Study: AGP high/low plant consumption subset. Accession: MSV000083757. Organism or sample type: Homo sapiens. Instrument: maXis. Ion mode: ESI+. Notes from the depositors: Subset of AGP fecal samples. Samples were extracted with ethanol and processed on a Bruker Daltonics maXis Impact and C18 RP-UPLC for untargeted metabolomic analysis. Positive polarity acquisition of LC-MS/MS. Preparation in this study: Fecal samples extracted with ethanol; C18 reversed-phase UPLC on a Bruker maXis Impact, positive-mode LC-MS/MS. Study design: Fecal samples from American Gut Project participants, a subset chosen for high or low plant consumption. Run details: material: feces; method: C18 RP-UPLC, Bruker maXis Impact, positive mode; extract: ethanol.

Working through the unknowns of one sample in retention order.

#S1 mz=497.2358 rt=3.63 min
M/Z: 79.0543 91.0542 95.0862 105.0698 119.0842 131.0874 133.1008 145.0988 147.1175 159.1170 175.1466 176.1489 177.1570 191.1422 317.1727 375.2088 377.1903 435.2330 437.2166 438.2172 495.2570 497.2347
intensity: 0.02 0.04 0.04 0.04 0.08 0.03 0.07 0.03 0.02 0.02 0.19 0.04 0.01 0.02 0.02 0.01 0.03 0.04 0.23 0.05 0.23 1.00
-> Small ions: 159.1170 C12H15+, 133.1008 C10H13+, 105.0698 C8H9+, 91.0542 C7H7+, 79.0543 C6H7+.

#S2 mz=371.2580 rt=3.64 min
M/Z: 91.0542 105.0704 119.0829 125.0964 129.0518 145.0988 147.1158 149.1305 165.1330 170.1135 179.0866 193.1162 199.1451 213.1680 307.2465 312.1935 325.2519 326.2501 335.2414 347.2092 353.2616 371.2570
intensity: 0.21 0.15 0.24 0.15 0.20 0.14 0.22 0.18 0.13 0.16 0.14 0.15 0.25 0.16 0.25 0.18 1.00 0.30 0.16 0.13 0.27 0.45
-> Composition C24H35O3+; not identified further. Much of the strong signal is not assigned to this ion.

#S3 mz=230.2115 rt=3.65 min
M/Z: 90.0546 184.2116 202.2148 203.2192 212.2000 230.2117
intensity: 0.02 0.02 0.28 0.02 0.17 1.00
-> Best ion formula, uncertain: C13H28NO2+.

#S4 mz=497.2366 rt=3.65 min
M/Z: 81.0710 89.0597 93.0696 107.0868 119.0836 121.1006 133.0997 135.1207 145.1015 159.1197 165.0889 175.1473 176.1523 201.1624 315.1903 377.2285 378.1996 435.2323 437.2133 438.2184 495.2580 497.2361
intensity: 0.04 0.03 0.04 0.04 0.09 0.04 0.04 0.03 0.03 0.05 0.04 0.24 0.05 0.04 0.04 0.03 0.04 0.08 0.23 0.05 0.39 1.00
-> Best ion formula, uncertain: C23H38NaO10+.

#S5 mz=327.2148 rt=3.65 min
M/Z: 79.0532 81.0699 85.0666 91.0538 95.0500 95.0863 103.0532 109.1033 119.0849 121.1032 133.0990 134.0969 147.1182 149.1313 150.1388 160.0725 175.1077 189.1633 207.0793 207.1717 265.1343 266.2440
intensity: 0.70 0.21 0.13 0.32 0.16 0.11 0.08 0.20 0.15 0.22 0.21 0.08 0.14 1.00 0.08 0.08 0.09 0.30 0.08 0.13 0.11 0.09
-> Small ions: 119.0849 C9H11+, 91.0538 C7H7+, 81.0699 C6H9+.

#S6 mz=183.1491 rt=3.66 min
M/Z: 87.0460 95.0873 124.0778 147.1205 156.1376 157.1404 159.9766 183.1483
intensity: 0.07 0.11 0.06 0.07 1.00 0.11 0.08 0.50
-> C10H19N2O+; most likely C10H18N2O as [M+H]+. No structure assigned. A better scan would help confirm this.
Peak formulas, by exact mass: 183.1483: C10H19N2O+ (precursor) | 156.1376: C9H18NO+ (loss of HCN)

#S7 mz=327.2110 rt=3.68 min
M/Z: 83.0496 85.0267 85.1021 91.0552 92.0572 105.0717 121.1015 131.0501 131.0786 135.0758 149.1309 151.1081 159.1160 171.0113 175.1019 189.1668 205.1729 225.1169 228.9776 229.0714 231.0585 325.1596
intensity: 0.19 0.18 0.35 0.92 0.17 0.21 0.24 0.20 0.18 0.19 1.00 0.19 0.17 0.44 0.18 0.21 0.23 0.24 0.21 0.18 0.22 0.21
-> Small ions: 121.1015 C9H13+, 83.0496 C5H7O+.

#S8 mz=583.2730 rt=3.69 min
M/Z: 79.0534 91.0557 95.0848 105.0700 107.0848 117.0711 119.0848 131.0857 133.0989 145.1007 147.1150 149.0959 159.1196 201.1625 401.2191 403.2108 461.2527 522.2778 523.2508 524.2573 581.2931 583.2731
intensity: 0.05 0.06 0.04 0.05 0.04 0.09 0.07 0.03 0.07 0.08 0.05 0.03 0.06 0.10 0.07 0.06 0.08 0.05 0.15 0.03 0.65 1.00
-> Losses from the precursor: C2H4O2 to 523.2508. Small ions: 149.0959 C10H13O+, 145.1007 C11H13+, 131.0857 C10H11+, 119.0848 C9H11+, 107.0848 C8H11+, 105.0700 C8H9+, 95.0848 C7H11+, 79.0534 C6H7+.

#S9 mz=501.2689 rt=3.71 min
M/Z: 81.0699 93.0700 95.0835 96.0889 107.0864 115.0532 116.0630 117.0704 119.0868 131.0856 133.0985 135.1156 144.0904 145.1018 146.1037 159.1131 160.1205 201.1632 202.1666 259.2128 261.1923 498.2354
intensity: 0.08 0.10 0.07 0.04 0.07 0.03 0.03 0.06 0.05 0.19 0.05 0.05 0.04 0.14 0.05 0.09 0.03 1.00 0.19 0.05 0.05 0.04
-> Composition C25H41O10+; not identified further. A better scan would help confirm this.
Peak formulas, by exact mass: 201.1632: C15H21+ | 145.1018: C11H13+ | 135.1156: C10H15+ | 131.0856: C10H11+ | 117.0704: C9H9+ | 93.0700: C7H9+ | 81.0699: C6H9+

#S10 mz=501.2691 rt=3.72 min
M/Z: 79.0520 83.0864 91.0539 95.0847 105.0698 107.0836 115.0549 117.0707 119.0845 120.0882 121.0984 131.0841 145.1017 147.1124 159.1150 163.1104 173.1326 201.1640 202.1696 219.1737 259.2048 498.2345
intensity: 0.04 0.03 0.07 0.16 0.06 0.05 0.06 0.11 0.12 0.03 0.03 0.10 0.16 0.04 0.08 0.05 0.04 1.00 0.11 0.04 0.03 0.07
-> Composition C25H41O10+; not identified further. A better scan would help confirm this.
Peak formulas, by exact mass: 201.1640: C15H21+ | 145.1017: C11H13+ | 119.0845: C9H11+ | 115.0549: C9H7+ | 105.0698: C8H9+ | 95.0847: C7H11+ | 91.0539: C7H7+

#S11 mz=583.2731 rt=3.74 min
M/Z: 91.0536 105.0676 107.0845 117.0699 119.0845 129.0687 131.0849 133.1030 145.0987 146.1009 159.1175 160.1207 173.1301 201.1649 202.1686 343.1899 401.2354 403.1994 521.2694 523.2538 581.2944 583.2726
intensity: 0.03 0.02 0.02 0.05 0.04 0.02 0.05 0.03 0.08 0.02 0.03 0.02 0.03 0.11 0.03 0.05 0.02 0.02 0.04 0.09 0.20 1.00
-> Small ions: 131.0849 C10H11+, 117.0699 C9H9+, 91.0536 C7H7+.

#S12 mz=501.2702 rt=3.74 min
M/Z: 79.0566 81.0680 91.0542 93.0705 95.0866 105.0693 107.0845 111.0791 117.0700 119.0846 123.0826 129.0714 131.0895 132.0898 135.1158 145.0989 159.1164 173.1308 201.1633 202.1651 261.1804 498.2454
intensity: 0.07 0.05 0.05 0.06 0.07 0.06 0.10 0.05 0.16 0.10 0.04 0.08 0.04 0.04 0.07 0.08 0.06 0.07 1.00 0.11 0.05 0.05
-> C25H41O10+; most likely C25H40O10 as [M+H]+. No structure assigned.
Peak formulas, by exact mass: 201.1633: C15H21+ | 159.1164: C12H15+ | 135.1158: C10H15+ | 119.0846: C9H11+ | 117.0700: C9H9+ | 107.0845: C8H11+ | 105.0693: C8H9+ | 93.0705: C7H9+ | 91.0542: C7H7+

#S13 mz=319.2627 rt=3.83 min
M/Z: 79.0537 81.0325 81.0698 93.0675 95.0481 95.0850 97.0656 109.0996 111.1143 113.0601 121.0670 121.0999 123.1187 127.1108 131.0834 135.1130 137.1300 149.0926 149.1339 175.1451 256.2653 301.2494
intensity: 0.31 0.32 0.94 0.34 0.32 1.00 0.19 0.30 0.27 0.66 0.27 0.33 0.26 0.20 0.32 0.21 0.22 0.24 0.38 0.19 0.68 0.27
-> Composition C21H35O2+; not identified further.

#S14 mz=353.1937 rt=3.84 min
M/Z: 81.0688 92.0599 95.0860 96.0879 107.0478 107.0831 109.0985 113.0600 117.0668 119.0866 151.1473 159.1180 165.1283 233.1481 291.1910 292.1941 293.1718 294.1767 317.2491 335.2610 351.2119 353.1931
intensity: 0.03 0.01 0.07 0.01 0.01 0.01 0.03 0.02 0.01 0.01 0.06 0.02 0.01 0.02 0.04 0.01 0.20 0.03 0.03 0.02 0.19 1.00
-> Best ion formula, uncertain: C17H30NaO6+. A better scan would help confirm this.
Peak formulas, by exact mass: 353.1931: C17H30NaO6+ (precursor) | 293.1718: C15H26NaO4+ (loss of C2H4O2) | 151.1473: C11H19+ | 113.0600: C6H9O2+ | 95.0860: C7H11+ | 81.0688: C6H9+

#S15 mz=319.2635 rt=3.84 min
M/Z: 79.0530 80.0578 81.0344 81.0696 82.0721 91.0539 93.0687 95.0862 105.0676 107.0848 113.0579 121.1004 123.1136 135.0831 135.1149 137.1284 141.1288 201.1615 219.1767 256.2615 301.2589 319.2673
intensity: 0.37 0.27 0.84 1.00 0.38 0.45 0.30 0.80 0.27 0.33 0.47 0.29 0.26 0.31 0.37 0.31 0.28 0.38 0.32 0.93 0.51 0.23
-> Composition C21H35O2+; not identified further. Much of the strong signal is not assigned to this ion.
